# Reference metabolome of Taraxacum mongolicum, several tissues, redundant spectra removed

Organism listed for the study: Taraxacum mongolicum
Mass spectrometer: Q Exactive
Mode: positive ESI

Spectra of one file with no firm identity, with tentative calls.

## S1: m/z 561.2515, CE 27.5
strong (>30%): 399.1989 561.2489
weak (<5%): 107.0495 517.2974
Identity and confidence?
Mass differences fit C6H10O5 to 399.1989.

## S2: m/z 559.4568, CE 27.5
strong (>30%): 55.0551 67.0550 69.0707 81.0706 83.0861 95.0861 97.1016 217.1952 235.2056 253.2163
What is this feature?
By mass alone: 97.1016 C7H13+, 95.0861 C7H11+, 83.0861 C6H11+.

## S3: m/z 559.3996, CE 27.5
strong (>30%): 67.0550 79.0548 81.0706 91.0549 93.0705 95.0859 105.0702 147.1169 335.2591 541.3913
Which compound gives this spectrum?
Best ion formula, uncertain: C34H55O6+. Estimated probability 0.81.
Peak assignments: 67.0550 C5H7+; 79.0548 C6H7+; 81.0706 C6H9+; 91.0549 C7H7+; 93.0705 C7H9+; 95.0859 C7H11+; 105.0702 C8H9+; 147.1169 C11H15+; 335.2591 C21H35O3+; 541.3913 C34H53O5+

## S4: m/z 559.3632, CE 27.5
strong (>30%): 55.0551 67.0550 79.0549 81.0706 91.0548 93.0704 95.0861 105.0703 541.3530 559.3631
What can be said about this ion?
Best ion formula, uncertain: C33H51O7+. Estimated probability 0.81.
Peak assignments: 55.0551 C4H7+; 67.0550 C5H7+; 79.0549 C6H7+; 81.0706 C6H9+; 91.0548 C7H7+; 93.0704 C7H9+; 95.0861 C7H11+; 105.0703 C8H9+; 541.3530 C33H49O6+; 559.3631 precursor

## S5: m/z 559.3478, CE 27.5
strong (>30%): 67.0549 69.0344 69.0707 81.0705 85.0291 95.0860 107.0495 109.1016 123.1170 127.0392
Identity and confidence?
By mass alone: 127.0392 C6H7O3+, 123.1170 C9H15+, 109.1016 C8H13+, 107.0495 C7H7O+, 95.0860 C7H11+, 81.0705 C6H9+.

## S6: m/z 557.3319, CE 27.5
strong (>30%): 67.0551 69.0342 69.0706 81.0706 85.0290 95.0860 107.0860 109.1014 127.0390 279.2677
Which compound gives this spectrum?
C29H49O10+; most likely C29H48O10 as [M+H]+. No structure assigned. Estimated probability 0.86.
Peak assignments: 67.0551 C5H7+; 69.0342 C4H5O+; 69.0706 C5H9+; 81.0706 C6H9+; 85.0290 C4H5O2+; 95.0860 C7H11+; 107.0860 C8H11+; 109.1014 C8H13+; 127.0390 C6H7O3+

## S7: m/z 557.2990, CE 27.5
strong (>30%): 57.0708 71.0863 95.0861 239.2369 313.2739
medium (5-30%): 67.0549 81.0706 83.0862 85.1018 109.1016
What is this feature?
Probably SQMG 16:0, C25H48O11S, as [M+H]+. Estimated probability 0.73.
Peak assignments: 57.0708 C4H9+; 67.0549 C5H7+; 71.0863 C5H11+; 81.0706 C6H9+; 83.0862 C6H11+; 85.1018 C6H13+; 95.0861 C7H11+; 109.1016 C8H13+; 239.2369 C16H31O+; 313.2739 C19H37O3+

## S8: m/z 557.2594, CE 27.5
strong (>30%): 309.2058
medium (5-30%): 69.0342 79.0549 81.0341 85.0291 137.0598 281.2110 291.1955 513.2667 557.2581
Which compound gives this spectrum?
Best ion formula, uncertain: C27H41O12+. Estimated probability 0.60.
Peak assignments: 69.0342 C4H5O+; 79.0549 C6H7+; 81.0341 C5H5O+; 85.0291 C4H5O2+; 137.0598 C8H9O2+; 281.2110 C17H29O3+; 291.1955 C18H27O3+; 309.2058 C18H29O4+; 557.2581 precursor

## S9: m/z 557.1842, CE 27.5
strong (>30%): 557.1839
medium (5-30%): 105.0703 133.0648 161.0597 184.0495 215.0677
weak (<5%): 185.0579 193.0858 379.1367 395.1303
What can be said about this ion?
[M+Na]+ of C23H34O14; probably COc1cc(C=CCOC2OC(CO)C(O)C(O)C2O)cc(OC)c1OC1OC(CO)C(O)C(O)C1O or a near isomer. Likely class: Organooxygen compounds. Estimated probability 0.82.
Chance of each structure for C23H34O14 [M+Na]+: 0.43 COc1cc(C=CCOC2OC(CO)C(O)C(O)C2O)cc(OC)c1OC1OC(CO)C(O)C(O)C1O; 0.03 COc1cc(C=CCO)cc(OC)c1OC1OC(CO)C(O)C(OC2OC(CO)C(O)C(O)C2O)C1O (in silico); 0.54 not listed
Peak assignments: 105.0703 C8H9+; 133.0648 C9H9O+; 161.0597 C10H9O2+; 184.0495 C10H9NaO2+•; 185.0579 C10H10NaO2+; 193.0858 C11H13O3+; 215.0677 C11H12NaO3+; 379.1367 C17H24NaO8+; 557.1839 precursor

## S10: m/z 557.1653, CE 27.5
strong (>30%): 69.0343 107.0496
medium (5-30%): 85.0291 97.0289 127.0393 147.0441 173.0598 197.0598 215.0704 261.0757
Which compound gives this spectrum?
C28H29O12+; most likely C28H28O12 as [M+H]+. No structure assigned. Estimated probability 0.77.
Peak assignments: 69.0343 C4H5O+; 85.0291 C4H5O2+; 97.0289 C5H5O2+; 107.0496 C7H7O+; 127.0393 C6H7O3+; 147.0441 C9H7O2+; 173.0598 C11H9O2+; 197.0598 C13H9O2+; 215.0704 C13H11O3+; 261.0757 C14H13O5+

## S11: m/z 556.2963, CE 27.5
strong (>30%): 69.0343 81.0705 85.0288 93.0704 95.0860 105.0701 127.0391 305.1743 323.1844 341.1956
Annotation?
Best ion formula, uncertain: C24H46NO13+. Estimated probability 0.61.
Peak assignments: 69.0343 C4H5O+; 81.0705 C6H9+; 85.0288 C4H5O2+; 93.0704 C7H9+; 95.0860 C7H11+; 105.0701 C8H9+; 127.0391 C6H7O3+

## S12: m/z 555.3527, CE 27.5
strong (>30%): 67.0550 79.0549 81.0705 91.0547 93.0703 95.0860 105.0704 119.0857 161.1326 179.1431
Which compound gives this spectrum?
Best ion formula, uncertain: C30H51O9+. Estimated probability 0.53.
Peak assignments: 67.0550 C5H7+; 79.0549 C6H7+; 81.0705 C6H9+; 91.0547 C7H7+; 93.0703 C7H9+; 95.0860 C7H11+; 105.0704 C8H9+; 119.0857 C9H11+; 161.1326 C12H17+; 179.1431 C12H19O+

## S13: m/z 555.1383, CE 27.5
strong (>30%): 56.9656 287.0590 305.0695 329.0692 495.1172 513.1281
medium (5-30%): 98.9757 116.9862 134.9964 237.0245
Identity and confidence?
Mass differences fit C2H2O to 513.1281.

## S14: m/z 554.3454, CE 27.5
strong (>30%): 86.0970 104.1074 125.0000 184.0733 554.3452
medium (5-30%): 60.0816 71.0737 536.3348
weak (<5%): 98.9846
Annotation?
Tentatively the lipid PC 18:0;O (C26H52NO9P, [M+H]+). Estimated probability 0.93.
Peak assignments: 60.0816 C3H10N+; 86.0970 C5H12N+; 104.1074 C5H14NO+; 125.0000 C2H6O4P+; 184.0733 C5H15NO4P+; 536.3348 C26H51NO8P+; 554.3452 precursor

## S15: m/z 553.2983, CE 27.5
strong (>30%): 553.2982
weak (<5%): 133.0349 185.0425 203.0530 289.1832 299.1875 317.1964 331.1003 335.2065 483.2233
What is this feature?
Best ion formula, uncertain: C27H46NaO10+. Estimated probability 0.65.
Peak assignments: 185.0425 C6H10NaO5+; 203.0530 C6H12NaO6+; 317.1964 C16H29O6+; 331.1003 C12H20NaO9+; 335.2065 C16H31O7+; 553.2982 precursor
